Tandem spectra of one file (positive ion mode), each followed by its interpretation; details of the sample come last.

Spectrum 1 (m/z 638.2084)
Very strong | 85.029 [C4H5O2+], 153.055 [C8H9O3+], 71.050 [C4H7O+], 135.044 [C8H7O2+], 323.076 [C15H15O8+], 96.946, 133.028 [C8H5O2+]
Strong | 123.044 [C7H7O2+], 137.060 [C8H9O2+], 179.034 [C9H7O4+], 163.039 [C9H7O3+], 129.055 [C6H9O3+], 305.066 [C15H13O7+], 109.029 [C6H5O2+], 127.039 [C6H7O3+], 97.029 [C5H5O2+], 96.939, 83.050 [C5H7O+]
Medium | 95.049 [C6H7O+], 161.025, 57.034 [C3H5O+], 577.984, 107.050, 544.808, 342.182, 133.020, 417.740, 230.192, 105.034 [C7H5O+], 111.044 [C6H7O2+], 180.902, 164.093, 74.969
Interpretation: Ion C29H36NO15+, likely [M+NH4]+ of C29H32O15; structure open.

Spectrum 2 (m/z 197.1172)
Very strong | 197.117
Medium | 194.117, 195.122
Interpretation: Ion formula C11H17O3+; adduct and structure open. A better scan would help confirm this.

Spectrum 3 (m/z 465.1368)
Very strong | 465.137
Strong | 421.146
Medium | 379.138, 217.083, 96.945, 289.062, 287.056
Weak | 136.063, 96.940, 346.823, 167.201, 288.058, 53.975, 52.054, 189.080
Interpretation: Ion formula probably C20H26NaO11+.

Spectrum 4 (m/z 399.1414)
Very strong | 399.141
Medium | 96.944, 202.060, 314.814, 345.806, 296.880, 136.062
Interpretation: Ion formula probably C20H24NaO7+.

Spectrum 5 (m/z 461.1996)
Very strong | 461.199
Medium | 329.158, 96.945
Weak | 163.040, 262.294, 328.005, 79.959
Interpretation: Ion formula C19H34NaO11+; adduct and structure open. Another ion of the same compound would help confirm this.

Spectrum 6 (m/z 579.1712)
Very strong | 271.060 [C15H11O5+]
Strong | 433.113 [C21H21O10+]
Medium | 71.050 [C4H7O+], 85.029 [C4H5O2+]
Interpretation: Tentatively Rhoifolin, CC1OC(OC2C(Oc3cc(O)c4c(=O)cc(-c5ccc(O)cc5)oc4c3)OC(CO)C(O)C2O)C(O)C(O)C1O or a related isomer (C27H30O14, [M+H]+).

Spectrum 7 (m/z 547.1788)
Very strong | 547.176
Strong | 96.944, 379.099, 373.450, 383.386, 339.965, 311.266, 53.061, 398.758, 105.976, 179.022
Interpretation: Ion formula probably C25H32NaO12+. Much of the strong signal is not assigned to this ion.

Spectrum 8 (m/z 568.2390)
Very strong | 205.086 [C12H13O3+], 175.076 [C11H11O2+]
Strong | 173.060 [C11H9O2+], 265.107 [C14H17O5+], 137.059 [C8H9O2+], 235.097 [C13H15O4+], 187.075 [C12H11O2+], 217.086 [C13H13O3+], 167.070 [C9H11O3+], 371.150 [C21H23O6+]
Medium | 145.065 [C10H9O+], 424.441, 161.868, 319.813, 447.803, 279.104, 271.218, 540.773, 550.357, 66.089, 95.026
Interpretation: Tentatively Isoeucommin A, COc1cc(C2OCC3C(c4cc(OC)c(O)c(OC)c4)OCC23)ccc1OC1OC(CO)C(O)C(O)C1O or a related isomer (C27H34O12, [M+NH4]+).
Candidates for C27H34O12 [M+NH4]+, with the chance of each: Isoeucommin A, COc1cc(C2OCC3C(c4cc(OC)c(O)c(OC)c4)OCC23)ccc1OC1OC(CO)C(O)C(O)C1O (0.25) | Eucommin A, COc1cc(C2OCC3C(c4cc(OC)c(OC5OC(CO)C(O)C(O)C5O)c(OC)c4)OCC23)ccc1O (0.11) | none of these (0.64)

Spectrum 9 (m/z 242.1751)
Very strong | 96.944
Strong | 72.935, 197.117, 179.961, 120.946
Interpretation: Ion formula probably C13H24NO3+. Much of the strong signal is not assigned to this ion.

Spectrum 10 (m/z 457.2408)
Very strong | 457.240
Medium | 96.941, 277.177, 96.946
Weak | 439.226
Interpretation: Ion formula probably C21H38NaO9+.

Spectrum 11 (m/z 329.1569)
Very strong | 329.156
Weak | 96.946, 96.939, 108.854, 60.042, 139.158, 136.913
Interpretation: Ion formula C14H26NaO7+; adduct and structure open. Another ion of the same compound would help confirm this.

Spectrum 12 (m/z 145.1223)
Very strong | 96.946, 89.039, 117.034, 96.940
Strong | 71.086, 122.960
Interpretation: Ion C8H17O2+, likely [M+H]+ of C8H16O2; structure open. Much of the strong signal is not assigned to this ion.

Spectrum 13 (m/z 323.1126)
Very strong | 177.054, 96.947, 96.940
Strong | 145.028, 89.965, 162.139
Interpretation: Ion formula probably C16H19O7+. Much of the strong signal is not assigned to this ion.

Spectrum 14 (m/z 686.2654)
Very strong | 249.112 [C14H17O4+]
Strong | 251.128 [C14H19O4+]
Medium | 233.117 [C14H17O3+], 219.101 [C13H15O3+], 187.075 [C12H11O2+], 159.080 [C11H11O+], 267.122 [C14H19O5+]
Interpretation: Ion C31H44NO16+, likely [M+NH4]+ of C31H40O16; structure open.

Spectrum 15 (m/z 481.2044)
Very strong | 289.053 [C9H14NaO9+]
Strong | 481.210 [precursor], 96.946
Medium | 133.101 [C10H13+], 175.148 [C13H19+], 96.939, 245.062, 309.886, 326.094, 454.554, 209.135, 58.995, 71.953, 52.077
Interpretation: Ion C22H34NaO10+, likely [M+Na]+ of C22H34O10; structure open. Another ion of the same compound would help confirm this.

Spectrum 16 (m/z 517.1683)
Very strong | 353.120 [C15H22NaO8+], 96.943
Strong | 203.053 [C6H12NaO6+], 517.166 [precursor]
Medium | 277.189, 230.148, 93.017, 235.859, 54.041
Interpretation: Ion formula probably C24H30NaO11+.
